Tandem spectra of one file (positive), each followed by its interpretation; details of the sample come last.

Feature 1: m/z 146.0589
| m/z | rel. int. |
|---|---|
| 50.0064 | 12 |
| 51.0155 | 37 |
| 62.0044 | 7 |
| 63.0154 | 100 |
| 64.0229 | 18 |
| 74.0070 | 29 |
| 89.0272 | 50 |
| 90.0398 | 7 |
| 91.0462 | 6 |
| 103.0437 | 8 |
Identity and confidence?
The ion is C9H8NO+. Much of the strong signal is not assigned to this ion. It comes off at 1.4 min.

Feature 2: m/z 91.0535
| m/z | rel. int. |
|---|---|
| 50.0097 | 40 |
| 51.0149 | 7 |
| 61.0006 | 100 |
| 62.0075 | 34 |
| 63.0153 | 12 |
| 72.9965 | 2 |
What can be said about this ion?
The ion is C7H7+. This scan alone may not settle the call. Much of the strong signal is not assigned to this ion. It comes off at 1.4 min.

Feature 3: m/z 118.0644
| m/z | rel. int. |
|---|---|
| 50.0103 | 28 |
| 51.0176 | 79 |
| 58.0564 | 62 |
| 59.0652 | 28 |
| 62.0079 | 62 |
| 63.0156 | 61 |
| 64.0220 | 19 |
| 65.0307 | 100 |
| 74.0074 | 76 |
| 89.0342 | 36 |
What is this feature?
Best ion formula, uncertain: C8H8N+. Much of the strong signal is not assigned to this ion. It comes off at 1.4 min.

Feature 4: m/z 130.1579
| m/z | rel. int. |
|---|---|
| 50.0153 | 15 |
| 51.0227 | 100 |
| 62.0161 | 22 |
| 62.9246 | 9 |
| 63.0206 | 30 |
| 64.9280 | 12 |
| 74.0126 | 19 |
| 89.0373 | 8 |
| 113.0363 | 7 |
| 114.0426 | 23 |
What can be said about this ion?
Best ion formula, uncertain: C8H20N+. This scan alone may not settle the call. It comes off at 1.5 min.

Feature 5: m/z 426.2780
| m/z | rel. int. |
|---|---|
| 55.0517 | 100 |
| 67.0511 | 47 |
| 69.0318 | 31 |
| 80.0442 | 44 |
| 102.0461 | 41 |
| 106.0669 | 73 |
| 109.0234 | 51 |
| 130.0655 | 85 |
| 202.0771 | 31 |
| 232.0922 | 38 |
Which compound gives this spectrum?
Fragments with one fitting formula: 130.0655 C9H8N+. It comes off at 1.5 min.

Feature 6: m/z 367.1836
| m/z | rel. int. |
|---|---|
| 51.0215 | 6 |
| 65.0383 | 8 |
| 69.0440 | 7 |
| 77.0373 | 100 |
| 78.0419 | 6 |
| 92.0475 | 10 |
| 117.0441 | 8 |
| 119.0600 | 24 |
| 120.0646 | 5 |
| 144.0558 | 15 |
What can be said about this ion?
Ranked ion formulas (unconfirmed): C18H27N2O6+ 0.09. Fragments with one fitting formula: 69.0440 C3H5N2+. It comes off at 1.6 min.

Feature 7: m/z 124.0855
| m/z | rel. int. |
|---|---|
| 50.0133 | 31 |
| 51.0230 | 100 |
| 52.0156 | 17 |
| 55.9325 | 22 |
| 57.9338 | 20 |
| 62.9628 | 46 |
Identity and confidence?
Likely inorganic or metal-containing ion. This scan alone may not settle the call. Confidence 0.73. It comes off at 1.6 min.

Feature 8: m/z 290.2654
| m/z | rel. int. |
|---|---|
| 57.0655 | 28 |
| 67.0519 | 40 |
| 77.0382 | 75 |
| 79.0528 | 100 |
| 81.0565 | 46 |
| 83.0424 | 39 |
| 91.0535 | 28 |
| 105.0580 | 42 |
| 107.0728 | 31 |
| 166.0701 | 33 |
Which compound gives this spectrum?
Best ion formula, uncertain: C16H36NO3+. This scan alone may not settle the call. Much of the strong signal is not assigned to this ion. It comes off at 1.7 min.

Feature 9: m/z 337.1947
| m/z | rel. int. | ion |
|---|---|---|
| 68.0235 | 86 |  |
| 69.0439 | 100 | C3H5N2+ |
| 70.0443 | 15 |  |
| 70.0663 | 9 | C4H8N+ |
| 94.0390 | 94 | C4H4N3+ |
| 110.9823 | 12 |  |
| 111.0659 | 26 | C4H7N4+ |
| 113.0703 | 34 | C5H9N2O+ |
| 155.0482 | 9 | C11H7O+ |
| 178.1035 | 10 |  |
Identity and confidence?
Tentatively C1CN(c2nc(N3CCOCC3)nc(N3CCOCC3)n2)CCO1 (C15H24N6O3, [M+H]+). This scan alone may not settle the call. Confidence 0.63. It comes off at 1.7 min.
Possible structures for C15H24N6O3 [M+H]+ (probability): C1CN(c2nc(N3CCOCC3)nc(N3CCOCC3)n2)CCO1 0.63 | not listed 0.37

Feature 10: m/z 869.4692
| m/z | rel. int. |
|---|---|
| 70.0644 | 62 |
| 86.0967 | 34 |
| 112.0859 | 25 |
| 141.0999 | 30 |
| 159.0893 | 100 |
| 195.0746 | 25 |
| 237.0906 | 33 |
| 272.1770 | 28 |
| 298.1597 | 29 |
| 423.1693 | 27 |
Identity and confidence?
Fragments with one fitting formula: 86.0967 C5H12N+, 70.0644 C4H8N+. It comes off at 1.7 min.

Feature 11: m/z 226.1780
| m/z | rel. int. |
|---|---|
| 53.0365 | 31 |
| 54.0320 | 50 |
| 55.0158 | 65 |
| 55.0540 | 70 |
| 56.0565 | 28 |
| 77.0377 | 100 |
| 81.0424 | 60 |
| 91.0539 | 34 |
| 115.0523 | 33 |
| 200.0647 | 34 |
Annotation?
Fragments with one fitting formula: 55.0540 C4H7+. It comes off at 1.7 min.

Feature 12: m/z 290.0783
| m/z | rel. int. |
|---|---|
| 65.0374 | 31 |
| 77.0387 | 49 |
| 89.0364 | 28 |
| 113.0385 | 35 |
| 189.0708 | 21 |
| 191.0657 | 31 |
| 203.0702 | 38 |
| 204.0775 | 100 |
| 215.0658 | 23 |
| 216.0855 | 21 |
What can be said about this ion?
Best ion formula, uncertain: C18H12NO3+. It comes off at 1.8 min.

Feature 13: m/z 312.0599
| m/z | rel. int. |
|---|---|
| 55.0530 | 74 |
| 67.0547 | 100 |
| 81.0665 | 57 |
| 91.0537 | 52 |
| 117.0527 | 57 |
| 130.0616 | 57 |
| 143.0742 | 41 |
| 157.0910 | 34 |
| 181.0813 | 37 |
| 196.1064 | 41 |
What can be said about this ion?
Best ion formula, uncertain: C18H11NNaO3+. Another ion of the same compound would help confirm this. It comes off at 1.8 min.

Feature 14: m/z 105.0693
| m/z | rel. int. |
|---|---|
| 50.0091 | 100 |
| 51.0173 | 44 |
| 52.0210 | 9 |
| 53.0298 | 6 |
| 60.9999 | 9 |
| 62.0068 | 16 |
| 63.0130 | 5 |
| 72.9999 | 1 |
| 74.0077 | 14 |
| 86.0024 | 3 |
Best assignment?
The ion is C8H9+. Much of the strong signal is not assigned to this ion. It comes off at 1.8 min.

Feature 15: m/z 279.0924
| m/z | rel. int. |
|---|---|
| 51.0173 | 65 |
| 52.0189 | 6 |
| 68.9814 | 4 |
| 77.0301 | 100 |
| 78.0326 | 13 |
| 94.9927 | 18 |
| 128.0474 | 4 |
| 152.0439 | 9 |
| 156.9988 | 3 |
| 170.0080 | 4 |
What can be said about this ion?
Best ion formula, uncertain: C18H16OP+. This scan alone may not settle the call. Much of the strong signal is not assigned to this ion. It comes off at 1.9 min.

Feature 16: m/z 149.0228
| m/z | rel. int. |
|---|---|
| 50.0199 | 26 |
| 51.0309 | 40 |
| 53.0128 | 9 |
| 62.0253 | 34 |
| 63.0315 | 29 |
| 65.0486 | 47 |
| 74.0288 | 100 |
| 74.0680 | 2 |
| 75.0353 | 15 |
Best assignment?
Best ion formula, uncertain: C8H5O3+. This scan alone may not settle the call. Much of the strong signal is not assigned to this ion. It comes off at 2.0 min.

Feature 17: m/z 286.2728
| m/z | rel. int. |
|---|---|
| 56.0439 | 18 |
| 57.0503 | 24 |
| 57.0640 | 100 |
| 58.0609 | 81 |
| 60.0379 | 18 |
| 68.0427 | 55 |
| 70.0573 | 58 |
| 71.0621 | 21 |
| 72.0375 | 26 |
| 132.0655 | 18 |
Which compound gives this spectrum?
Best ion formula, uncertain: C17H36NO2+. Much of the strong signal is not assigned to this ion. It comes off at 2.1 min.

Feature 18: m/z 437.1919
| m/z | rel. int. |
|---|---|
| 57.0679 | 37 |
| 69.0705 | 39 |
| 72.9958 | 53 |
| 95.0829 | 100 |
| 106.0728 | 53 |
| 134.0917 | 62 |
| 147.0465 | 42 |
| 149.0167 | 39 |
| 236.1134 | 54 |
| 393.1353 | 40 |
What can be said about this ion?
Best ion formula, uncertain: C24H30NaO6+. This scan alone may not settle the call. Much of the strong signal is not assigned to this ion. It comes off at 2.2 min.

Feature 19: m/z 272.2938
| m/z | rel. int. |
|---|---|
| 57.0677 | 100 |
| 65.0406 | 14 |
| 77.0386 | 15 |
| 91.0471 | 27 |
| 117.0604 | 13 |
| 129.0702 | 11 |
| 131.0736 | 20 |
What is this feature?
Best ion formula, uncertain: C17H38NO+. This scan alone may not settle the call. Much of the strong signal is not assigned to this ion. It comes off at 2.3 min.

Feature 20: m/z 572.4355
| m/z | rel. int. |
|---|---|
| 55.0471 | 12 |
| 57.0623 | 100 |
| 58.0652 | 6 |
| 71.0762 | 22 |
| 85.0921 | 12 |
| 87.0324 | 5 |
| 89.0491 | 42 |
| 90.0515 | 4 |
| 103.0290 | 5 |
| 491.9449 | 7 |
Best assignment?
Best ion formula, uncertain: C28H62NO10+. This scan alone may not settle the call. Much of the strong signal is not assigned to this ion. It comes off at 2.3 min.

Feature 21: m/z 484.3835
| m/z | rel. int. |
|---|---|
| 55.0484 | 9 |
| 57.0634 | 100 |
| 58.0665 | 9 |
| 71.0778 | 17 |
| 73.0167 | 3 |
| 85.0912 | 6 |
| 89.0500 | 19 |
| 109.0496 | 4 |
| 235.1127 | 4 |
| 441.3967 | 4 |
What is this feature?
Best ion formula, uncertain: C24H54NO8+. This scan alone may not settle the call. Much of the strong signal is not assigned to this ion. It comes off at 2.3 min.

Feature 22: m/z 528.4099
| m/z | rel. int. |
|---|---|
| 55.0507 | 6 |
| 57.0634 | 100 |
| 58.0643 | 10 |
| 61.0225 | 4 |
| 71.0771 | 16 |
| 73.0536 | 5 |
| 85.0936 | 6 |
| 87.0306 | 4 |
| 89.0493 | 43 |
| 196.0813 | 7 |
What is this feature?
Best ion formula, uncertain: C26H58NO9+. This scan alone may not settle the call. Much of the strong signal is not assigned to this ion. It comes off at 2.3 min.

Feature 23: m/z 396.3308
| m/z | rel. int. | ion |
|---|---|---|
| 55.0164 | 8 | C3H3O+ |
| 55.0540 | 5 | C4H7+ |
| 57.0693 | 100 | C4H9+ |
| 58.0726 | 10 |  |
| 59.0499 | 7 | C3H7O+ |
| 71.0816 | 9 |  |
| 79.0514 | 8 |  |
| 83.0829 | 12 |  |
| 105.0674 | 14 |  |
| 121.0963 | 5 |  |
Best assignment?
C20H46NO6+; most likely C20H42O6 as [M+NH4]+. No structure assigned. This scan alone may not settle the call. Confidence 0.71. It comes off at 2.3 min.
Possible structures for C20H42O6 [M+NH4]+ (probability): 2-[2-[2-[2-(2-decoxyethoxy)ethoxy]ethoxy]ethoxy]ethanol, CCCCCCCCCCOCCOCCOCCOCCOCCO 0.27 | 2-[2-[12-[2-(2-hydroxyethoxy)ethoxy]dodecoxy]ethoxy]ethanol, OCCOCCOCCCCCCCCCCCCOCCOCCO 0.06 | not listed 0.67

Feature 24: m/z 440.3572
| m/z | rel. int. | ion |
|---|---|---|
| 55.0550 | 36 | C4H7+ |
| 57.0705 | 100 | C4H9+ |
| 59.0467 | 11 |  |
| 71.0835 | 38 |  |
| 83.0827 | 10 |  |
| 85.1022 | 3 |  |
| 87.0397 | 3 |  |
| 89.0595 | 15 | C4H9O2+ |
| 204.8014 | 3 |  |
Which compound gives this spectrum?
C22H50NO7+; most likely C22H46O7 as [M+NH4]+. No structure assigned. Class: Organooxygen compounds. Confidence 0.84. It comes off at 2.3 min.
Possible structures for C22H46O7 [M+NH4]+ (probability): CCCCCCCCCCOCCOCCOCCOCCOCCOCCO 0.50 | not listed 0.50

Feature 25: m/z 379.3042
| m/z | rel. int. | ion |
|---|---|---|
| 55.0526 | 15 | C4H7+ |
| 57.0706 | 100 | C4H9+ |
| 58.0729 | 11 |  |
| 73.0254 | 5 |  |
| 87.0406 | 14 |  |
| 89.0549 | 9 |  |
| 183.0894 | 3 |  |
| 215.1015 | 4 |  |
Which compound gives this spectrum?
Best ion formula, uncertain: C20H43O6+. Another ion of the same compound would help confirm this. Confidence 0.74. It comes off at 2.3 min.

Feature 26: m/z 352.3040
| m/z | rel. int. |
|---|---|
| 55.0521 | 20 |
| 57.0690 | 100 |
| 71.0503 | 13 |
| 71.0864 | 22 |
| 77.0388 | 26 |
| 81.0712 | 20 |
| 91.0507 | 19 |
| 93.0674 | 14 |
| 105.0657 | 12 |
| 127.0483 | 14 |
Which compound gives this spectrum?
Fragments with one fitting formula: 81.0712 C6H9+, 77.0388 C6H5+, 71.0864 C5H11+, 71.0503 C4H7O+, 57.0690 C4H9+. It comes off at 2.4 min.

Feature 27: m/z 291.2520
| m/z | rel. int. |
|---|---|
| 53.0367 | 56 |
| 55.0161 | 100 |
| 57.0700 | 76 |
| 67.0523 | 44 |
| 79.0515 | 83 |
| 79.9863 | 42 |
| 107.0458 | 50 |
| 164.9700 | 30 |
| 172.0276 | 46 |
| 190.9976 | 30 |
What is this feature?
Best ion formula, uncertain: C16H35O4+. This scan alone may not settle the call. Much of the strong signal is not assigned to this ion. It comes off at 2.4 min.

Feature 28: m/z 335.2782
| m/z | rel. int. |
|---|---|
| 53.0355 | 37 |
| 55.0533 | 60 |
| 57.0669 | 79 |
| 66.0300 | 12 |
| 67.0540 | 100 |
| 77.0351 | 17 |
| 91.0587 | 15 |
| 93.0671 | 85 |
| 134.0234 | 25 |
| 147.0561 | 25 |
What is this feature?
The ion is C18H39O5+. This scan alone may not settle the call. Much of the strong signal is not assigned to this ion. It comes off at 2.4 min.

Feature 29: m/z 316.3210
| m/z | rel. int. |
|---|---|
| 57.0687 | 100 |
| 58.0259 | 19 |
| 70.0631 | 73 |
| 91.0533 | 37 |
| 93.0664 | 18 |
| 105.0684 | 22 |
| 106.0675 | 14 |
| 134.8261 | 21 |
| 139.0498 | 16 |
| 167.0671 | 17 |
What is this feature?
The ion is C19H42NO2+. This scan alone may not settle the call. Much of the strong signal is not assigned to this ion. It comes off at 2.4 min.

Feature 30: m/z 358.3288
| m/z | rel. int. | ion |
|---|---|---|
| 55.0410 | 19 |  |
| 57.0695 | 100 | C4H9+ |
| 70.0643 | 49 | C4H8N+ |
| 71.0503 | 34 | C4H7O+ |
| 79.0540 | 19 | C6H7+ |
| 81.0693 | 28 | C6H9+ |
| 87.0424 | 70 | C4H7O2+ |
| 88.0761 | 75 | C4H10NO+ |
| 102.0880 | 16 |  |
| 175.0497 | 22 |  |
Annotation?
Best ion formula, uncertain: C21H44NO3+. This scan alone may not settle the call. Confidence 0.79. It comes off at 2.4 min.

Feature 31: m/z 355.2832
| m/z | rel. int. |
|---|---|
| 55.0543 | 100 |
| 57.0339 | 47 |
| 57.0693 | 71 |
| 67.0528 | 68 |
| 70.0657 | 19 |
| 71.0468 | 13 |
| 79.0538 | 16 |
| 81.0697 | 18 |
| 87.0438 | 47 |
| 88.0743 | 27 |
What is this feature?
Fragments with one fitting formula: 88.0743 C4H10NO+, 87.0438 C4H7O2+, 81.0697 C6H9+, 70.0657 C4H8N+, 57.0693 C4H9+, 57.0339 C3H5O+, 55.0543 C4H7+. It comes off at 2.4 min.

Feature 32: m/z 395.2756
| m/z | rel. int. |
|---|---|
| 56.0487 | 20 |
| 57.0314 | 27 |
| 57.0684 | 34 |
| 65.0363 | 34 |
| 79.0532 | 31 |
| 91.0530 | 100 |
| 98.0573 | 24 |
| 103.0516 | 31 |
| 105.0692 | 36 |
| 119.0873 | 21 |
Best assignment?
Best ion formula, uncertain: C23H39O5+. This scan alone may not settle the call. It comes off at 2.4 min.

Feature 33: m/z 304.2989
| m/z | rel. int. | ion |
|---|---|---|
| 57.0668 | 4 |  |
| 58.0640 | 28 | C3H8N+ |
| 59.0663 | 2 |  |
| 63.0229 | 3 |  |
| 65.0381 | 36 | C5H5+ |
| 67.0523 | 3 |  |
| 72.0804 | 3 |  |
| 91.0536 | 100 | C7H7+ |
| 92.0569 | 8 |  |
| 127.0560 | 2 |  |
Identity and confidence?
[M]+ of C21H38N; probably Benzododecinium, CCCCCCCCCCCC[N+](C)(C)Cc1ccccc1 or a near isomer. Confidence 0.90. It comes off at 2.5 min.
Possible structures for C21H38N [M]+ (probability): Benzododecinium, CCCCCCCCCCCC[N+](C)(C)Cc1ccccc1 0.90 | not listed 0.10

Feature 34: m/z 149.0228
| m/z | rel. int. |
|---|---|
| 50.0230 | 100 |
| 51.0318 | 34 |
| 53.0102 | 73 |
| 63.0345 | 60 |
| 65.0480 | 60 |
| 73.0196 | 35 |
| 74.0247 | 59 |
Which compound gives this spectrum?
Best ion formula, uncertain: C8H5O3+. Much of the strong signal is not assigned to this ion. It comes off at 2.5 min.

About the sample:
Organism: Antarctic bacteria
MS platform: Agilent QTOF
Sample metadata: medium: ES; treatment: lipopolysaccharide (LPS)
Study: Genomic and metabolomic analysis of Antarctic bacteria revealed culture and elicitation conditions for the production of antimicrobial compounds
Tags: Metabolome, Antarctic, Bacteria
